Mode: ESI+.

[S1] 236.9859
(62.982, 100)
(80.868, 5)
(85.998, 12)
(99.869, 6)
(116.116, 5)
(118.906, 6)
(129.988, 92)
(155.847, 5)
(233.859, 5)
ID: Reads as inorganic or metal-containing ion. RT 722 s.

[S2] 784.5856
(57.070, 12) (C4H9+)
(64.371, 4)
(66.579, 4)
(70.839, 5)
(74.097, 100) (C4H12N+)
(87.695, 5)
(90.306, 4)
(163.710, 5)
(303.341, 10)
ID: Ion formula C44H83NO8P+; adduct and structure open. RT 713 s.

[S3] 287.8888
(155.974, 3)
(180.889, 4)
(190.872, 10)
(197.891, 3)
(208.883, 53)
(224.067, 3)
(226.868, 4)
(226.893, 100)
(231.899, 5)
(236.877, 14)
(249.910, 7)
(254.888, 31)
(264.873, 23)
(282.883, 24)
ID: Reads as inorganic or metal-containing ion. RT 841 s.

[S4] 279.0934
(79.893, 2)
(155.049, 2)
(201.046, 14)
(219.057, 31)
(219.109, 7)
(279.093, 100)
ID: Triphenylphosphine oxide, O=P(c1ccccc1)(c1ccccc1)c1ccccc1; C18H15OP, [M+H]+. No standard was run. RT 790 s.

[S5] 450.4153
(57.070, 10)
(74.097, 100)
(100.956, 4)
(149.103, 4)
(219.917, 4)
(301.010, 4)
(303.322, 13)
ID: Formula: undetermined. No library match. RT 730 s.

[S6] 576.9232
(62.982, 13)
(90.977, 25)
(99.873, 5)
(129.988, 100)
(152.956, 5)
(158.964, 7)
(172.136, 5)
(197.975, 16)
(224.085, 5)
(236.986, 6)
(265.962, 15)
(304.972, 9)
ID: Reads as inorganic or metal-containing ion. RT 756 s.

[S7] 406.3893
(57.070, 8) (C4H9+)
(74.097, 100) (C4H12N+)
(75.974, 5)
(219.975, 10)
(219.999, 11)
ID: Tentative composition C23H52NO4+. RT 668 s.

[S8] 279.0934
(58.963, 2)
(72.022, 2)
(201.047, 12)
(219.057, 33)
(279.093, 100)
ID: Triphenylphosphine oxide, O=P(c1ccccc1)(c1ccccc1)c1ccccc1; C18H15OP, [M+H]+. No standard was run. RT 669 s.

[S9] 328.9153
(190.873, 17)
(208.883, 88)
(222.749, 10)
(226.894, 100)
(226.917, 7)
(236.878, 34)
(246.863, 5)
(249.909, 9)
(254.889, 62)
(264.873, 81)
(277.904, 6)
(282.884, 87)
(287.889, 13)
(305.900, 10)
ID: Reads as inorganic or metal-containing ion. RT 840 s.

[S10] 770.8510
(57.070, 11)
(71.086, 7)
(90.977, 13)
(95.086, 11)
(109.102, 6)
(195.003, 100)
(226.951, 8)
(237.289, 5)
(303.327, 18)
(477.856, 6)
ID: Formula: undetermined. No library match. RT 838 s.

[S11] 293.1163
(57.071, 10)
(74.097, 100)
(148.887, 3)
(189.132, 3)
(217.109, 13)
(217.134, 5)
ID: Candidate ion formulas, none certain: C14H18ClN4O+, score 0.39. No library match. RT 687 s.

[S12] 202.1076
(73.029, 100) (C3H5O2+)
(84.082, 3)
(93.045, 2)
(120.056, 6)
(130.086, 48) (C6H12NO2+ (loss of C3H4O2))
(156.102, 2)
(161.082, 45) (C7H13O4+ (loss of C2H3N))
(179.093, 4)
(202.108, 58) (C9H16NO4+ precursor)
ID: Ion formula C9H16NO4+; adduct and structure open. Class: Carboxylic acids and derivatives. This scan alone may not settle the call. RT 691 s.

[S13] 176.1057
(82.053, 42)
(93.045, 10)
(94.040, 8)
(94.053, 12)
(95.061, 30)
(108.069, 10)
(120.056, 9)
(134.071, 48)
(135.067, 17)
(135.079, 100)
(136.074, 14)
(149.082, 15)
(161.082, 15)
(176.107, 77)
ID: Formula: undetermined. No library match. RT 695 s.

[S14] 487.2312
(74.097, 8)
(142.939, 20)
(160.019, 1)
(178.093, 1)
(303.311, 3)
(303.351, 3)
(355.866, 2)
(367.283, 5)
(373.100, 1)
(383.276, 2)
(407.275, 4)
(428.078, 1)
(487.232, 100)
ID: Precursor loses SO3 to 407.275. Formula: undetermined. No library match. RT 830 s.

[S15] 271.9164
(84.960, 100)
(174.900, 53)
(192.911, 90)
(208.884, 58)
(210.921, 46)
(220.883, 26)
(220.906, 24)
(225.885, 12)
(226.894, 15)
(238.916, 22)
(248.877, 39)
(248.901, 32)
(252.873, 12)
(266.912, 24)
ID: Reads as inorganic or metal-containing ion. RT 840 s.

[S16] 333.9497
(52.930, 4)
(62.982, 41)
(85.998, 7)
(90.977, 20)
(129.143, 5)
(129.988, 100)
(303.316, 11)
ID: Reads as inorganic or metal-containing ion. RT 816 s.

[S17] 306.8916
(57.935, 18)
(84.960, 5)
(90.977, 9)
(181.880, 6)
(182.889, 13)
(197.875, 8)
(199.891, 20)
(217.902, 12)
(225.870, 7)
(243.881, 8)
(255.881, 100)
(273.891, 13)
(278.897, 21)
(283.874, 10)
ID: Reads as inorganic or metal-containing ion. RT 839 s.

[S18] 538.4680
(52.908, 4)
(57.070, 12) (C4H9+)
(74.097, 100)
(85.101, 5) (C6H13+)
(89.061, 6)
(95.131, 4)
(153.879, 4)
(217.130, 26)
(283.281, 7)
(303.329, 7)
(344.003, 4)
ID: Tentative composition C29H64NO7+. This scan alone may not settle the call. RT 687 s.

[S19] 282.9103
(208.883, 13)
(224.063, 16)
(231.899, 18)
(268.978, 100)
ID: Reads as inorganic or metal-containing ion. RT 842 s.

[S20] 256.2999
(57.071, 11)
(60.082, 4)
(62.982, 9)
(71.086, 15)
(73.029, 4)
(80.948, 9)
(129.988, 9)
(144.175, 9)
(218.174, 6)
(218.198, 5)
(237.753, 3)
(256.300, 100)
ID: Ion formula C17H38N+; adduct and structure open. RT 725 s.

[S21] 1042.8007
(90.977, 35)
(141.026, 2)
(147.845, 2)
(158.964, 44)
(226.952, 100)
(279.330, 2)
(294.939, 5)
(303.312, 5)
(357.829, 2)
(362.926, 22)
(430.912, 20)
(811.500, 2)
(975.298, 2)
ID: Likely salt cluster ion: C15H11O26F6Na14+. RT 813 s.

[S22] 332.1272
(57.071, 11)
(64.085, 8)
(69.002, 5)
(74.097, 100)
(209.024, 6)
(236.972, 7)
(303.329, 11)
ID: Formula: undetermined. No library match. RT 669 s.

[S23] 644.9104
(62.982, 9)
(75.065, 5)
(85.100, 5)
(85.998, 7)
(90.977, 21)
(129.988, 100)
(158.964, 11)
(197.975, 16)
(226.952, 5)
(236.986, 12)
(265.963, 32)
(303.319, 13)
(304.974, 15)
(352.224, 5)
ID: Reads as inorganic or metal-containing ion. RT 794 s.

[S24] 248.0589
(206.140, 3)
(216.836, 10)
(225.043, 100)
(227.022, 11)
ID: Reads as siloxane background ion. RT 946 s.

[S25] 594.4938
(55.055, 10) (C4H7+)
(57.071, 15) (C4H9+)
(69.070, 23) (C5H9+)
(71.086, 7) (C5H11+)
(74.097, 19)
(81.071, 11) (C6H9+)
(83.086, 26) (C6H11+)
(85.102, 5) (C6H13+)
(89.060, 100)
(95.086, 8) (C7H11+)
(97.101, 28) (C7H13+)
(111.117, 14) (C8H15+)
(133.086, 43)
(177.112, 9)
ID: Tentatively CCCCCCCCC=CCCCCCCCCOCCOCCOCCOCCOCCOCCOCCO or a related isomer (C32H64O8, [M+NH4]+). Class: Organooxygen compounds. RT 683 s.
Ranked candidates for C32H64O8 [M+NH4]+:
CCCCCCCCC=CCCCCCCCCOCCOCCOCCOCCOCCOCCOCCO 0.61
something else 0.39

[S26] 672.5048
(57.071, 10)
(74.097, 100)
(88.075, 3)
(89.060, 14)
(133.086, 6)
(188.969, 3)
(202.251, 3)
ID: Candidate ion formulas, none certain: C37H70NO9+, score 0.43. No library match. RT 669 s.

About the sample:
Acquired on: Q Exactive HF
Method: LC-MS/MS positive mode, Q Exactive HF
Run type: blank
Title: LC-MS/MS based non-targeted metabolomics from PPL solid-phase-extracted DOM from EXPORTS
Keywords: DOM, LC-MS/MS
Accession: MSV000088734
